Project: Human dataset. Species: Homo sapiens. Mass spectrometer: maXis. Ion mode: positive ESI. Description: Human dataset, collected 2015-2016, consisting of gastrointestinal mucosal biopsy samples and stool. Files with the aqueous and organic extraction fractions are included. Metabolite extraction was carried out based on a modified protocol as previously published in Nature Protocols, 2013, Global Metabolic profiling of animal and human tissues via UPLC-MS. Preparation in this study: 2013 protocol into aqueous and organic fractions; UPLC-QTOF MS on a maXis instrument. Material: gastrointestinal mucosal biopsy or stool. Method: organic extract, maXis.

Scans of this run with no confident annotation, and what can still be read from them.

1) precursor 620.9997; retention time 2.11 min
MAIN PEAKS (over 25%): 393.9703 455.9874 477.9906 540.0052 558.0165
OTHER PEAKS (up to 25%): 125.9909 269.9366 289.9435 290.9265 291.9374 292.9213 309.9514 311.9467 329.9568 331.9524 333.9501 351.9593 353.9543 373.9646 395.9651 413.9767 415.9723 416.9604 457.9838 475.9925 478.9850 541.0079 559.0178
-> Likely inorganic or metal-containing ion. Estimated probability 0.80.

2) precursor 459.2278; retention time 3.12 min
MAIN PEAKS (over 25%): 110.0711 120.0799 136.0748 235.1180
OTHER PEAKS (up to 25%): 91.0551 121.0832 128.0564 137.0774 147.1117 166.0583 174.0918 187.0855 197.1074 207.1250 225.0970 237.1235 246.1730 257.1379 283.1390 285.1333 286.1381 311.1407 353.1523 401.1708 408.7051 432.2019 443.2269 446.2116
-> By mass alone: 147.1117 C6H15N2O2+, 91.0551 C7H7+.

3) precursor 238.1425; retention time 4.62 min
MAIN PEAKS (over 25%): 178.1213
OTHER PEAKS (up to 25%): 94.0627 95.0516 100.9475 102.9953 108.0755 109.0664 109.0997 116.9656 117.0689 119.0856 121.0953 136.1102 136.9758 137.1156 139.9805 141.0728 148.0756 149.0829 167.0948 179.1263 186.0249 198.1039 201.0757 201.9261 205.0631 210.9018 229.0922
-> Tentative composition C13H20NO3+. Estimated probability 0.52.
Peak assignments: 109.0997: C8H13+; 117.0689: C9H9+; 119.0856: C9H11+; 148.0756: C9H10NO+; 178.1213: C11H16NO+

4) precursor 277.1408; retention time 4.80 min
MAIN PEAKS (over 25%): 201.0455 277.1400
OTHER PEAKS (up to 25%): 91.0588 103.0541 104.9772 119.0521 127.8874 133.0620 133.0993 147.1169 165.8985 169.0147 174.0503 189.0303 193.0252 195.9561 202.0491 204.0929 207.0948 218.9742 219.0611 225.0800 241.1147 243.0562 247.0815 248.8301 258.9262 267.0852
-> Composition C14H22NaO4+; not identified further. This ion alone may not settle the call. Much of the strong signal is not assigned to this ion.

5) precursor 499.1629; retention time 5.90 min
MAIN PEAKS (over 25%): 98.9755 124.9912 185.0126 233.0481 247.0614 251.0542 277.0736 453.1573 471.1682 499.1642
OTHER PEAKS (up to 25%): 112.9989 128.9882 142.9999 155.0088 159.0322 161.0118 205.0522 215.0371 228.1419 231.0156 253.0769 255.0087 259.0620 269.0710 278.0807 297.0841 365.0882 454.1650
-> Candidate ion formulas, none certain: C23H33O8P2+, score 0.19. Mass differences fit CO to 471.1682, CH2O2 to 453.1573.

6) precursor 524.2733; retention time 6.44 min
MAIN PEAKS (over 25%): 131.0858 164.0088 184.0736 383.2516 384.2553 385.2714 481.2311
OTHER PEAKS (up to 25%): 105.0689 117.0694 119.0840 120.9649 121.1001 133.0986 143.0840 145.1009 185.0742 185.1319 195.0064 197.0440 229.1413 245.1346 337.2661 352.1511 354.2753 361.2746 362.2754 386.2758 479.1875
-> Candidate ion formulas, none certain: C25H44NNaO7P+, score 0.09. Mass differences fit C2H8NO4P to 383.2516. By mass alone: 145.1009 C11H13+, 131.0858 C10H11+, 117.0694 C9H9+.

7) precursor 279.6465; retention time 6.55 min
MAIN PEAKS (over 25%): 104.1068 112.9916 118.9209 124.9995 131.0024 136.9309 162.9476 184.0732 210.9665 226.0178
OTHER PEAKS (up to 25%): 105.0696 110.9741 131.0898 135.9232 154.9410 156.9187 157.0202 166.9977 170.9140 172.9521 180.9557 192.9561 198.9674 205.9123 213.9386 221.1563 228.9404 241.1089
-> Unknown.

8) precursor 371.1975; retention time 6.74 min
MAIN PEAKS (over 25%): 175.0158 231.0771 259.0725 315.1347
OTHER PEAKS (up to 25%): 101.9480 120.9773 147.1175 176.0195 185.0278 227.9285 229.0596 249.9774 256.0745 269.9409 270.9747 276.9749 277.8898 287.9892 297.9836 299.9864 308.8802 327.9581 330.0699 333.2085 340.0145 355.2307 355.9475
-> Tentative composition C19H32O5P+. A better scan would help confirm this. Estimated probability 0.71.
Peak assignments: 147.1175: C11H15+; 231.0771: C10H16O4P+; 259.0725: C11H16O5P+; 315.1347: C15H24O5P+

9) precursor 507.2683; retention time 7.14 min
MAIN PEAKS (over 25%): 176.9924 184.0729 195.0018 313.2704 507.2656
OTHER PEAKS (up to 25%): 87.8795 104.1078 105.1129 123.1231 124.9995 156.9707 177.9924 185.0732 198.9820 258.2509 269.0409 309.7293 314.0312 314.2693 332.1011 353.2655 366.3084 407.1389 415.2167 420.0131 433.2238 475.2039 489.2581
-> Mass differences fit H2O to 489.2581. By mass alone: 104.1078 C5H14NO+. Commonly read as 104.1078 (choline), though other structures fit.

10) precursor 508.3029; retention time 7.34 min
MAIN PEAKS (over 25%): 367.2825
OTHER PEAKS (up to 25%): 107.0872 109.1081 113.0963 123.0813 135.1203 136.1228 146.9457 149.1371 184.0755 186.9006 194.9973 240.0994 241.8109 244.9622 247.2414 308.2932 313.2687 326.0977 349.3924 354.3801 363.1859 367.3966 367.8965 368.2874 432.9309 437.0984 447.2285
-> Tentative composition C24H47NO8P+.

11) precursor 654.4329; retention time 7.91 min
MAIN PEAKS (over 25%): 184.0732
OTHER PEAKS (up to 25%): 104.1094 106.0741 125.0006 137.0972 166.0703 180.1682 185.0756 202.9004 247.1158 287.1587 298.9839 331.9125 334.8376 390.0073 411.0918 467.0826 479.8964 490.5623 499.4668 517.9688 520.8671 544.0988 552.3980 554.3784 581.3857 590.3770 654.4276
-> Tentative composition C32H65NO10P+. Estimated probability 0.54.
Peak assignments: 125.0006: C2H6O4P+; 166.0703: C5H12NO5+; 247.1158: C11H19O6+; 287.1587: C11H28O6P+; 499.4668: C31H63O4+; 552.3980: C28H59NO7P+; 554.3784: C27H57NO8P+; 590.3770: C30H57NO8P+; 654.4276: precursor

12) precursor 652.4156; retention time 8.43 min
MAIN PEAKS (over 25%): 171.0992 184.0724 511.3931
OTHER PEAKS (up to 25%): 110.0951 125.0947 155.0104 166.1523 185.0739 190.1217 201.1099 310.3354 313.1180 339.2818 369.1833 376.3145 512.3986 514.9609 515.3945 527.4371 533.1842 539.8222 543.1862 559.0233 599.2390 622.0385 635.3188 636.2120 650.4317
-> Tentative composition C32H63NO10P+. The call may need more than this one scan. Estimated probability 0.69.
Peak assignments: 110.0951: C7H12N+; 125.0947: C8H13O+; 155.0104: C3H8O5P+; 190.1217: C12H16NO+; 201.1099: C10H17O4+; 313.1180: C15H22O5P+; 511.3931: C30H56O4P+; 515.3945: C29H55O7+

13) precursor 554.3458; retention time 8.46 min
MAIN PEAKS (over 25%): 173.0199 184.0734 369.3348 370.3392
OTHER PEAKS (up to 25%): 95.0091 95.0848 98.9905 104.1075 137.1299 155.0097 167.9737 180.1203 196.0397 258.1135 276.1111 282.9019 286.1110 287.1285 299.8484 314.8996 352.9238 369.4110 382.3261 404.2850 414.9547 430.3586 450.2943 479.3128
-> A weak lead: LPS 20:0, C26H52NO9P, [M+H]+. A better scan would help confirm this. Estimated probability 0.51.
Peak assignments: 95.0848: C7H11+; 104.1075: C5H14NO+; 155.0097: C3H8O5P+; 173.0199: C3H10O6P+; 258.1135: C15H16NO3+; 287.1285: C17H19O4+; 369.3348: C23H45O3+; 369.4110: C25H53O+; 450.2943: C22H45NO6P+; 479.3128: C24H48O7P+

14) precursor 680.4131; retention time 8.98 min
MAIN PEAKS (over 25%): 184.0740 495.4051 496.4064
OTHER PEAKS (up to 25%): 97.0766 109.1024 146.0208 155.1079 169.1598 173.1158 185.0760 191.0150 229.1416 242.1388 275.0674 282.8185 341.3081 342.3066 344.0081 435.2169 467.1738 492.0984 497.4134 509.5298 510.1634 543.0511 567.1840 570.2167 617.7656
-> A weak lead: PS 27:1;O, C33H62NO11P, [M+H]+. Estimated probability 0.62.
Peak assignments: 146.0208: CH9NO5P+; 173.1158: C9H17O3+; 229.1416: C12H21O4+; 242.1388: C12H20NO4+; 495.4051: C30H55O5+; 497.4134: C30H58O3P+

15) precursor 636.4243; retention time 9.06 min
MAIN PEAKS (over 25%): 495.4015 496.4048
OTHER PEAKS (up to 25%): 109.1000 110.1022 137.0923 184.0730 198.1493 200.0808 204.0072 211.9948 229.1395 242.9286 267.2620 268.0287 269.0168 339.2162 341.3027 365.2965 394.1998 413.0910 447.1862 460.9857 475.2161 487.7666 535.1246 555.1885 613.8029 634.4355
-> Candidate ion formulas, none certain: C32H63NO9P+, score 0.13. Mass differences fit C2H8NO4P to 495.4015.

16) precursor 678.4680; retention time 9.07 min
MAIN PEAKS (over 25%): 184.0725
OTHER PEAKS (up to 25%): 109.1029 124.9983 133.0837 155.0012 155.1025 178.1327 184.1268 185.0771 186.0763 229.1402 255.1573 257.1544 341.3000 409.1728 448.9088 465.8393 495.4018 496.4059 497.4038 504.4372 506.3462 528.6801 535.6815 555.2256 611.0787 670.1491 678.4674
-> Ion C35H69NO9P+, likely [M+H]+ of C35H68NO9P; structure open. Class: Glycerophospholipids. Estimated probability 0.73.
Peak assignments: 495.4018: C30H55O5+; 678.4674: precursor

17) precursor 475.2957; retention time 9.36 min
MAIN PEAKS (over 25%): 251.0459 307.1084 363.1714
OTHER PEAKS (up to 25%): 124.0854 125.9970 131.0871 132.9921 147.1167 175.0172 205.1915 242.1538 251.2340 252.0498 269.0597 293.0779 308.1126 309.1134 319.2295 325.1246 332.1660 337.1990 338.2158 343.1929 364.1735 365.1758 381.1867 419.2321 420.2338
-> Ion C28H44O4P+, likely [M+H]+ of C28H43O4P; structure open. Estimated probability 0.88.
Peak assignments: 147.1167: C11H15+; 251.0459: C12H12O4P+; 307.1084: C16H20O4P+; 363.1714: C20H28O4P+; 419.2321: C24H36O4P+
Candidates for C28H43O4P [M+H]+, with the chance of each: bis(2,4-ditert-butylphenyl) hydrogen phosphate, CC(C)(C)c1ccc(OP(=O)(O)Oc2ccc(C(C)(C)C)cc2C(C)(C)C)c(C(C)(C)C)c1 (0.30); bis(2,6-ditert-butylphenyl) hydrogen phosphate, CC(C)(C)c1cccc(C(C)(C)C)c1OP(=O)(O)Oc1c(C(C)(C)C)cccc1C(C)(C)C (0.07); CC(C)(C)CC(C)(C)c1ccc(OP(=O)(O)Oc2ccc(C(C)(C)CC(C)(C)C)cc2)cc1 (0.04); bis(3,5-ditert-butylphenyl) hydrogen phosphate, CC(C)(C)c1cc(OP(=O)(O)Oc2cc(C(C)(C)C)cc(C(C)(C)C)c2)cc(C(C)(C)C)c1 (0.03); not listed (0.56)

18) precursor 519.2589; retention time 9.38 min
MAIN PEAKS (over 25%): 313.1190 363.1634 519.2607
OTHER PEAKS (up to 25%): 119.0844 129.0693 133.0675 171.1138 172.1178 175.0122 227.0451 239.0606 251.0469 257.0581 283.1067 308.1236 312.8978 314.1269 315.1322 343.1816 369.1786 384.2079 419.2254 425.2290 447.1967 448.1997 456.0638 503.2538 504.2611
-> By mass alone: 172.1178 C6H14N5O+, 129.0693 C10H9+.

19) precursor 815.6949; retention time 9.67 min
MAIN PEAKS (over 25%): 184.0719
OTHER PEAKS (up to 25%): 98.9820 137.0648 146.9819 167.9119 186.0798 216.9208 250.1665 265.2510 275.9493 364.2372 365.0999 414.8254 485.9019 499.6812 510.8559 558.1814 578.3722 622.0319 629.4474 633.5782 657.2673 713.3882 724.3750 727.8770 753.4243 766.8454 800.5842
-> Ion C47H96N2O6P+, likely [M+H]+ of C47H95N2O6P; structure open. Estimated probability 0.76.
Peak assignments: 265.2510: C18H33O+
